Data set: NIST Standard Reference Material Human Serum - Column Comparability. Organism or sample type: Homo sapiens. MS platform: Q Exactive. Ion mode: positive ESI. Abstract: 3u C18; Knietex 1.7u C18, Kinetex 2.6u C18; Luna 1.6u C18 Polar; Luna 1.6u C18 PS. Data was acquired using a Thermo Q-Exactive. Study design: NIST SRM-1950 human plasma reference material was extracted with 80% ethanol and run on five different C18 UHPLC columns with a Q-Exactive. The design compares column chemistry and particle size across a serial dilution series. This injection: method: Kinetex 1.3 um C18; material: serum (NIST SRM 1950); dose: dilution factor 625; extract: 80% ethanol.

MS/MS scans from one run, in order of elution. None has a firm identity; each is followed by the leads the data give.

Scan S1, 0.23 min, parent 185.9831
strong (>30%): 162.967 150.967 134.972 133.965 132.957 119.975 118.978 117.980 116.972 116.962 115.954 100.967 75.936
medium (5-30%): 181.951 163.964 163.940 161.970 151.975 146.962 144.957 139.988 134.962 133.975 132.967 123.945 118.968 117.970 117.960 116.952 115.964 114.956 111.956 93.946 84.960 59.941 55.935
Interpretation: Reads as inorganic or metal-containing ion.

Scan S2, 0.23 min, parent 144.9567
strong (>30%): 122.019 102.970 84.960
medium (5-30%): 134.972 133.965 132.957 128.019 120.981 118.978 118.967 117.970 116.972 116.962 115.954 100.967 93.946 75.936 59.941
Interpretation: Reads as inorganic or metal-containing ion.

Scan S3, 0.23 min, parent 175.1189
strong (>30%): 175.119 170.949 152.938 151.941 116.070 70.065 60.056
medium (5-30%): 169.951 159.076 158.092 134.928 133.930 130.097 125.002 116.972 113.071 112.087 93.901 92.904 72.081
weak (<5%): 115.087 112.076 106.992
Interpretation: Ion formula C6H15N4O2+; adduct and structure open. Some main peaks are unassigned, so the spectrum may be mixed.

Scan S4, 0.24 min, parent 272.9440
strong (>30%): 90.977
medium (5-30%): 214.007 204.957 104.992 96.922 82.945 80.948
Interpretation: Reads as inorganic or metal-containing ion.

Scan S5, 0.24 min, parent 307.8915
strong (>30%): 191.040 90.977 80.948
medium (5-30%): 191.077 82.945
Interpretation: Reads as inorganic or metal-containing ion.

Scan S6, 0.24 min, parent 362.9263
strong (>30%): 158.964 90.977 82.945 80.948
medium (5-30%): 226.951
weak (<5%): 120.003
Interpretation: Reads as inorganic or metal-containing ion.

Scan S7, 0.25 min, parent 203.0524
strong (>30%): 203.052 [precursor] 85.028 [C4H5O2+]
medium (5-30%): 145.050 [C6H9O4+] 82.945 80.948 60.081
weak (<5%): 100.076
Interpretation: Best ion formula, uncertain: C6H12NaO6+.

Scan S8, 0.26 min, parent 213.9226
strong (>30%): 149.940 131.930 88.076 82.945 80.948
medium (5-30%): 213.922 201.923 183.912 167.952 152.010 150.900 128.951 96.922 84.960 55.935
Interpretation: Reads as inorganic or metal-containing ion.

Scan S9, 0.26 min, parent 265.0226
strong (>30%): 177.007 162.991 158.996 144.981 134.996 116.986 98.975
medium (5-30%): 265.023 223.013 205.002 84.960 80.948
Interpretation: Likely calcium adduct ion: CaC7H13O8+.

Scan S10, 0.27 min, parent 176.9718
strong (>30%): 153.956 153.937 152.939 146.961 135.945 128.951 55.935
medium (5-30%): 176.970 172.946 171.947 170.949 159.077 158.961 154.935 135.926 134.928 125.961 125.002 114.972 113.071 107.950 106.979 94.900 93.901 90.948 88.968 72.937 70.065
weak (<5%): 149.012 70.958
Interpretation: Reads as inorganic or metal-containing ion.

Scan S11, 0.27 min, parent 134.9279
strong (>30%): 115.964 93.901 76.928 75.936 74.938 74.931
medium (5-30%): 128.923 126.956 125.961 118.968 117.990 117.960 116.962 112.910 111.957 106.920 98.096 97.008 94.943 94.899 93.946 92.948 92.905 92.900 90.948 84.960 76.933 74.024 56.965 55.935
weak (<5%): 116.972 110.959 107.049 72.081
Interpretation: Reads as inorganic or metal-containing ion.

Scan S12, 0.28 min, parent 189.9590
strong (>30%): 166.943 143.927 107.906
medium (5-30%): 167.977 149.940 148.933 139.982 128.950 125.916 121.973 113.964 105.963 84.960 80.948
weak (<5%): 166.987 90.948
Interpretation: Reads as inorganic or metal-containing ion.

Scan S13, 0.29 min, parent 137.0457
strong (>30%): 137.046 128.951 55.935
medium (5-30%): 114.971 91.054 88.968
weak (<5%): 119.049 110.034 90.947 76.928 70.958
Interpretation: Ion formula C5H5N4O+; adduct and structure open. This scan alone may not settle the call.

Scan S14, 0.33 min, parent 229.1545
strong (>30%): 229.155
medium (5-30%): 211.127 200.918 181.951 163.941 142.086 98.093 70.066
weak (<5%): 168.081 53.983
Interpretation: Ion formula C11H21N2O3+; adduct and structure open. This scan alone may not settle the call.

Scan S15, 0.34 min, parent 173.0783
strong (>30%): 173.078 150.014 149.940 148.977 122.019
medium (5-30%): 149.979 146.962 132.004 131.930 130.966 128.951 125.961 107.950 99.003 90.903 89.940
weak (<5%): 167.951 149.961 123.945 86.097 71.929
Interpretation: Ion formula C6H14NaO4+; adduct and structure open. Another ion of the same compound would help confirm this. Some main peaks are unassigned, so the spectrum may be mixed.

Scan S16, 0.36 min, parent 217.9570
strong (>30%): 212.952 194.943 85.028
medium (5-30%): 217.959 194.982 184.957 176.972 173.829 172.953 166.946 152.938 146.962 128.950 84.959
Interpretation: Reads as inorganic or metal-containing ion.
